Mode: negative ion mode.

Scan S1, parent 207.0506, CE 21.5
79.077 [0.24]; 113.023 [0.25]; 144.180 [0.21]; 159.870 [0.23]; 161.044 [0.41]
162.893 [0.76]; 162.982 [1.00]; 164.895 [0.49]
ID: Likely inorganic or metal-containing ion. Estimated probability 0.80. The spectrum may be mixed. RT = 1457 s

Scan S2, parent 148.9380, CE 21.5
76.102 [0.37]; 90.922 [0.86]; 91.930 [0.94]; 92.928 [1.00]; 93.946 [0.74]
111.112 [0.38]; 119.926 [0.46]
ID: Likely inorganic or metal-containing ion. Estimated probability 0.80. The spectrum may be mixed. RT = 1452 s

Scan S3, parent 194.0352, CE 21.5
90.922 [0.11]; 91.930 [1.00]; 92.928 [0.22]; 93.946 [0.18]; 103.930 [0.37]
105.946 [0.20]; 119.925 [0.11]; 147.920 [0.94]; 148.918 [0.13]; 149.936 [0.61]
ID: Likely inorganic or metal-containing ion. Estimated probability 0.80. The spectrum may be mixed. RT = 1454 s

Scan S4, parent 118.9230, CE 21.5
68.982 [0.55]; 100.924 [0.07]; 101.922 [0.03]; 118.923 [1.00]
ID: Likely inorganic or metal-containing ion. Estimated probability 0.80. The spectrum may be mixed. RT = 1461 s

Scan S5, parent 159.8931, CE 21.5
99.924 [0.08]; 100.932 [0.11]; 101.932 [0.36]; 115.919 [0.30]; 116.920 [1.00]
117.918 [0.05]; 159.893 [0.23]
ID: Likely inorganic or metal-containing ion. Estimated probability 0.80. The spectrum may be mixed. RT = 1465 s

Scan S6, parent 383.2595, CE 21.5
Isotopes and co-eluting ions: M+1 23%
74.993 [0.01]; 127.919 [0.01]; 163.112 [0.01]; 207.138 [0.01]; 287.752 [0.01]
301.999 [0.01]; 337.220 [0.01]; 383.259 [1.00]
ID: Ion formula probably C25H35O3-. RT = 1448 s

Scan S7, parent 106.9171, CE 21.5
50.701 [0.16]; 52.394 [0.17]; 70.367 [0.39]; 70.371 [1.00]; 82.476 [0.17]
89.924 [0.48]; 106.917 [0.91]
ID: Likely inorganic or metal-containing ion. This scan alone may not settle the call. Estimated probability 0.78. RT = 1452 s

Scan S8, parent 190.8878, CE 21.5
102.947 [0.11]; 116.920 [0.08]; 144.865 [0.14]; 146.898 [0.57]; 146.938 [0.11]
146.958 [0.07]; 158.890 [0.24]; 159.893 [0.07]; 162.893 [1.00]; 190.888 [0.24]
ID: Likely inorganic or metal-containing ion. Estimated probability 0.80. The spectrum may be mixed. RT = 1463 s

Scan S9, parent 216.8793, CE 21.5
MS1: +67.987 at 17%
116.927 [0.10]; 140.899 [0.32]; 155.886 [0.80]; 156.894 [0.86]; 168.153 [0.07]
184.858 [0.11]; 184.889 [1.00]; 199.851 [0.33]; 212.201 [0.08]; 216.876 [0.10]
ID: Likely inorganic or metal-containing ion. Estimated probability 0.80. RT = 1462 s

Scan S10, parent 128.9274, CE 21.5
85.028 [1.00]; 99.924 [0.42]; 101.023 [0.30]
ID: Likely inorganic or metal-containing ion. This scan alone may not settle the call. Estimated probability 0.78. The spectrum may be mixed. RT = 1449 s

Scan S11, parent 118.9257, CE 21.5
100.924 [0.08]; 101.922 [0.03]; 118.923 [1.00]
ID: Likely inorganic or metal-containing ion. This scan alone may not settle the call. Estimated probability 0.78. The spectrum may be mixed. RT = 1463 s

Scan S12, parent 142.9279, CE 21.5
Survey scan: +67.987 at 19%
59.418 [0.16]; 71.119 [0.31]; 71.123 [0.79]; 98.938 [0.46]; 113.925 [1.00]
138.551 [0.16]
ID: Likely inorganic or metal-containing ion. This scan alone may not settle the call. Estimated probability 0.78. RT = 1448 s

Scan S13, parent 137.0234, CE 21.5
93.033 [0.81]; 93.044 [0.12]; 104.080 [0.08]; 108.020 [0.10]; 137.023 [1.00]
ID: Likely inorganic or metal-containing ion. This scan alone may not settle the call. Estimated probability 0.78. RT = 1463 s

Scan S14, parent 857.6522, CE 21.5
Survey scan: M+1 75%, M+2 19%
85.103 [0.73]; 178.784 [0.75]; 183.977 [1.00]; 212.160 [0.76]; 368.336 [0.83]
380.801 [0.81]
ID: Ion formula probably C52H89O9-. This scan alone may not settle the call. Some main peaks are unassigned, so the spectrum may be mixed. RT = 1463 s

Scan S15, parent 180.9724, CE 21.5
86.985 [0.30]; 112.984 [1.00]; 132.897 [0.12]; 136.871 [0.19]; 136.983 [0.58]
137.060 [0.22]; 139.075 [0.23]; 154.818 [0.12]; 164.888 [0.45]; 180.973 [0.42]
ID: Likely inorganic or metal-containing ion. Estimated probability 0.80. The spectrum may be mixed. RT = 1449 s

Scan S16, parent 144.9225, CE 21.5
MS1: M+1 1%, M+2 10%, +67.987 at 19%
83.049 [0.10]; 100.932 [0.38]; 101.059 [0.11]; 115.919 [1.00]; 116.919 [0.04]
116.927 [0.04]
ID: Likely inorganic or metal-containing ion. Estimated probability 0.80. RT = 1463 s

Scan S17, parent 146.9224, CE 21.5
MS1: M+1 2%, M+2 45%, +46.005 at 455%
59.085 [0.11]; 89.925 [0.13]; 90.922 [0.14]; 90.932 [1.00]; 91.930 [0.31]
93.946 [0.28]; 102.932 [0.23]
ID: Likely inorganic or metal-containing ion. Estimated probability 0.80. RT = 1453 s

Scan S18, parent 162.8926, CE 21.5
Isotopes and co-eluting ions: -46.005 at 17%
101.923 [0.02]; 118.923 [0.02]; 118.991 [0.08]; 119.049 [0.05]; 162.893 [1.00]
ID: Likely inorganic or metal-containing ion. This scan alone may not settle the call. Estimated probability 0.78. RT = 1463 s

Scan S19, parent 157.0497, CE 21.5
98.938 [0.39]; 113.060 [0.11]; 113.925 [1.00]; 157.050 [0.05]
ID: Likely inorganic or metal-containing ion. Estimated probability 0.80. The spectrum may be mixed. RT = 1462 s

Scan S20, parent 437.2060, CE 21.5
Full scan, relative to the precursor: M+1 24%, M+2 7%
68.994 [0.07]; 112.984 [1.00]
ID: Ion formula probably C23H30N2NaO5-. This ion alone may not settle the call. RT = 1462 s

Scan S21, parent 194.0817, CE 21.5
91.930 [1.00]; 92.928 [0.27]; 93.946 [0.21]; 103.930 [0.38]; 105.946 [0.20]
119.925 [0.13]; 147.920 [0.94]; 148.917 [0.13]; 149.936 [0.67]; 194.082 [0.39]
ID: Likely inorganic or metal-containing ion. Estimated probability 0.80. The spectrum may be mixed. RT = 1447 s

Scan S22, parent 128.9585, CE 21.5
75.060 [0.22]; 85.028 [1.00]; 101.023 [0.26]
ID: Likely inorganic or metal-containing ion. This scan alone may not settle the call. Estimated probability 0.78. The spectrum may be mixed. RT = 1459 s

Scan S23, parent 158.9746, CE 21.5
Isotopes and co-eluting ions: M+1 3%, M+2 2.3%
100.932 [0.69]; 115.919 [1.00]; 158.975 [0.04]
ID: Likely inorganic or metal-containing ion. Estimated probability 0.80. RT = 1464 s

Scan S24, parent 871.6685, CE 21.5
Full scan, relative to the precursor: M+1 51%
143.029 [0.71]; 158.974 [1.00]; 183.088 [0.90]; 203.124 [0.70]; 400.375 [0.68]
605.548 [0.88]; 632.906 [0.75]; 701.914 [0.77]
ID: Ion formula probably C53H91O9-. This scan alone may not settle the call. Some main peaks are unassigned, so the spectrum may be mixed. RT = 1449 s

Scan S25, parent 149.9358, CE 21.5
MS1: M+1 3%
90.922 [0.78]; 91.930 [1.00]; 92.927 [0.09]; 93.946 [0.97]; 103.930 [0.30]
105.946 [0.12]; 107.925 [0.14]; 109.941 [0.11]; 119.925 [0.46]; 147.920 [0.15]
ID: Likely inorganic or metal-containing ion. Estimated probability 0.80. RT = 1448 s

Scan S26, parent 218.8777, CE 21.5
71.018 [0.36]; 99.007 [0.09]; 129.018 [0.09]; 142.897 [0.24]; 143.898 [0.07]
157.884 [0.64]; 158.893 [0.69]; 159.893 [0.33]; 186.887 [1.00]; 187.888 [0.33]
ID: Likely inorganic or metal-containing ion. Estimated probability 0.80. RT = 1465 s

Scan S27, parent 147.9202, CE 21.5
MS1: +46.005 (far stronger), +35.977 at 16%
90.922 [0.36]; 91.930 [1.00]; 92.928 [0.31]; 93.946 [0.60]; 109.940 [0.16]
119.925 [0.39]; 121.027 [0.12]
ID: Likely inorganic or metal-containing ion. Estimated probability 0.80. RT = 1457 s

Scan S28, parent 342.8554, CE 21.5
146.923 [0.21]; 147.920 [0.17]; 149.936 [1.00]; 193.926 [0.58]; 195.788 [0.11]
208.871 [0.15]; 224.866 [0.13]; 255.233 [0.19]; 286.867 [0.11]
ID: Likely inorganic or metal-containing ion. Estimated probability 0.80. RT = 1462 s

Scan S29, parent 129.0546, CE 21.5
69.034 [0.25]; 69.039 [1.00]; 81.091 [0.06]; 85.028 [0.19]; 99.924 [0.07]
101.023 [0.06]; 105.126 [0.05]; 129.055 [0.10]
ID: No formula scored well. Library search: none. The spectrum may be mixed. RT = 1461 s

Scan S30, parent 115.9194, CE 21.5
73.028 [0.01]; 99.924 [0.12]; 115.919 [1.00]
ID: Likely inorganic or metal-containing ion. This scan alone may not settle the call. Estimated probability 0.78. RT = 1449 s

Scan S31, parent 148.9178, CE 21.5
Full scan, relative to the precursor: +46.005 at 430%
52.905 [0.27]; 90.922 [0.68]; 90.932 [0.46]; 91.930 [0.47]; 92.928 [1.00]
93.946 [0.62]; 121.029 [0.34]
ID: Likely inorganic or metal-containing ion. Estimated probability 0.80. RT = 1447 s

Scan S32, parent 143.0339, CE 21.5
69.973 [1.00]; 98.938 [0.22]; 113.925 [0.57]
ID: Likely inorganic or metal-containing ion. This scan alone may not settle the call. Estimated probability 0.78. The spectrum may be mixed. RT = 1464 s

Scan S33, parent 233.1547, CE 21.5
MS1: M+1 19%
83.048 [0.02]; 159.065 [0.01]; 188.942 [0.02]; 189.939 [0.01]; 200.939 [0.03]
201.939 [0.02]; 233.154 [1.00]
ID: Likely inorganic or metal-containing ion. This scan alone may not settle the call. Estimated probability 0.78. RT = 1463 s

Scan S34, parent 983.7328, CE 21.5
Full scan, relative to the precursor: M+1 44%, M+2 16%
187.021 [0.02]; 255.233 [0.48] <C16H31O2->; 279.233 [0.43] <C18H31O2->; 284.969 [0.02]; 391.226 [0.06] <C19H36O6P->
449.316 [0.02]; 500.475 [0.02]; 983.733 [1.00] <precursor>
ID: Ion C56H104O11P-, likely [M-H]- of C56H105O11P; structure open. Class: Glycerophospholipids. Estimated probability 0.99. RT = 1453 s.
Possible structures for C56H105O11P [M-H]- (probability): CCCCCC=CCC=CCCCCCCCC(=O)OC(COC(=O)CCCCCCCCCCCCCCC)COP(=O)(O)OCC(CO)OC(=O)CCCCCCCCCCCCCCC, p=11%; CCCCCC=CCC=CCCCCCCCC(=O)OCC(COP(=O)(O)OCC(CO)OC(=O)CCCCCCCCCCCCCCC)OC(=O)CCCCCCCCCCCCCCC, p=9%; CCCCCC=CCC=CCCCCCCCC(=O)OC(COC(=O)CCCCCCCCCCCCCCC)COP(=O)(O)OCC(O)COC(=O)CCCCCCCCCCCCCCC (in silico), p=7%; CCCCCC=CCC=CCCCCCCCC(=O)OC(COC(=O)CCCCCCCCCCCCC)COP(=O)(O)OCC(CO)OC(=O)CCCCCCCCCCCCCCCCC, p=3%; none of these, p=70%

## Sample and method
Species: Solanum lycopersicum
Acquired on: Thermo Q Exactive Plus Orbitrap
Study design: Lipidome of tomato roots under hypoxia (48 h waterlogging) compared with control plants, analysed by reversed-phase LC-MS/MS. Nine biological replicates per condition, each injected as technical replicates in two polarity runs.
This injection: treatment: control (no waterlogging); extract: isopropanol/chloroform/methanol lipid extraction; material: roots; method: C30 reversed phase, negative mode; strain: Moneymaker
Data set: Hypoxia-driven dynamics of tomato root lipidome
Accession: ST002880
